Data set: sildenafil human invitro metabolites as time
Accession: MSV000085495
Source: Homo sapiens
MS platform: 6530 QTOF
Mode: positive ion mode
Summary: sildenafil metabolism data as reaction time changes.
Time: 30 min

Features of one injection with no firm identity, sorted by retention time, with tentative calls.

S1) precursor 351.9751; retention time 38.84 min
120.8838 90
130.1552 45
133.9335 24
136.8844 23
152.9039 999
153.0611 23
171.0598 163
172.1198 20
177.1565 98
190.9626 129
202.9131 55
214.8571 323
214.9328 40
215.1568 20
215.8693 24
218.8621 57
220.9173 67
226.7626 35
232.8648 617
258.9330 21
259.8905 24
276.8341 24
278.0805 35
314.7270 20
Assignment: Reads as inorganic or metal-containing ion.

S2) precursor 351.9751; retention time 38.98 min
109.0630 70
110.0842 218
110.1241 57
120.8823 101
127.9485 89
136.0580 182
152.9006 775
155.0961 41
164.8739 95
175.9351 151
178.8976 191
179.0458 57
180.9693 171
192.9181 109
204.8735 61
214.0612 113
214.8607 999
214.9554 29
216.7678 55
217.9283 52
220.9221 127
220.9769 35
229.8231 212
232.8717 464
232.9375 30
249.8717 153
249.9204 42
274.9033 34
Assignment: Reads as inorganic or metal-containing ion.

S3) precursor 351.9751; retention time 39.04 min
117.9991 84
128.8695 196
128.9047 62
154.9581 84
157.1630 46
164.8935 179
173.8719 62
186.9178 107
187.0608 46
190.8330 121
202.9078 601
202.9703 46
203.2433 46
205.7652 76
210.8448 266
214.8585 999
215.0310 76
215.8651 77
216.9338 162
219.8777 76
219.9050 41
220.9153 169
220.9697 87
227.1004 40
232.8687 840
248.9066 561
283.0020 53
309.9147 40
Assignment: Reads as inorganic or metal-containing ion.

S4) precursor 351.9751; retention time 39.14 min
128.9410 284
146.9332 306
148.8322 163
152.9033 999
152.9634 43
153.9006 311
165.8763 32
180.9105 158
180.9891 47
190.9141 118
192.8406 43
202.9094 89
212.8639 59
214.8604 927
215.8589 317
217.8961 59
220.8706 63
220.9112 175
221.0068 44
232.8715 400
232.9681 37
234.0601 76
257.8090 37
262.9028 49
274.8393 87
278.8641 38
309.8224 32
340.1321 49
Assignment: Reads as inorganic or metal-containing ion.

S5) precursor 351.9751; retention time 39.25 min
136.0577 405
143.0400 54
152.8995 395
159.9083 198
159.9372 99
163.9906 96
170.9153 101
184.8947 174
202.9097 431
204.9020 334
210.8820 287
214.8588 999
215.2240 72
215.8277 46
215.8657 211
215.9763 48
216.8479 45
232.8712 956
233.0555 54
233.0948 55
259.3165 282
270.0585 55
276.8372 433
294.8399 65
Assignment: Reads as inorganic or metal-containing ion.

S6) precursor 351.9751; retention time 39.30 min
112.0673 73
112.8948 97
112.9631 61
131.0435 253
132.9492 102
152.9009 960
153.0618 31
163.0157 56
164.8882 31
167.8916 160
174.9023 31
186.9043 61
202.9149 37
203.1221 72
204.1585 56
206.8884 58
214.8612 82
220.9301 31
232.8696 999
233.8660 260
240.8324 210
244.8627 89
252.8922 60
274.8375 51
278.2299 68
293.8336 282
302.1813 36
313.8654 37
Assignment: Reads as inorganic or metal-containing ion.

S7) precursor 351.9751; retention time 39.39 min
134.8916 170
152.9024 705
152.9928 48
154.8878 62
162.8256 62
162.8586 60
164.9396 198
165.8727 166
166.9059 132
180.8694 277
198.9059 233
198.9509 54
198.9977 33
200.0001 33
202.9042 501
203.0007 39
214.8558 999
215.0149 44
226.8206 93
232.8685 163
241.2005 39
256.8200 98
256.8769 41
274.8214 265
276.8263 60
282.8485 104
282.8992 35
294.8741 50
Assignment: Reads as inorganic or metal-containing ion.

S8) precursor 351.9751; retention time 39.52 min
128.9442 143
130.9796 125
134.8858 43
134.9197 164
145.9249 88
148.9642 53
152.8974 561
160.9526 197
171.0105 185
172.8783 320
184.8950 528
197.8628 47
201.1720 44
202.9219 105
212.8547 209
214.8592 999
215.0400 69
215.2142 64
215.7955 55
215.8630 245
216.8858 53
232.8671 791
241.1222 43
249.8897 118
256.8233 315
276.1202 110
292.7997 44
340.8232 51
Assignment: Reads as inorganic or metal-containing ion.
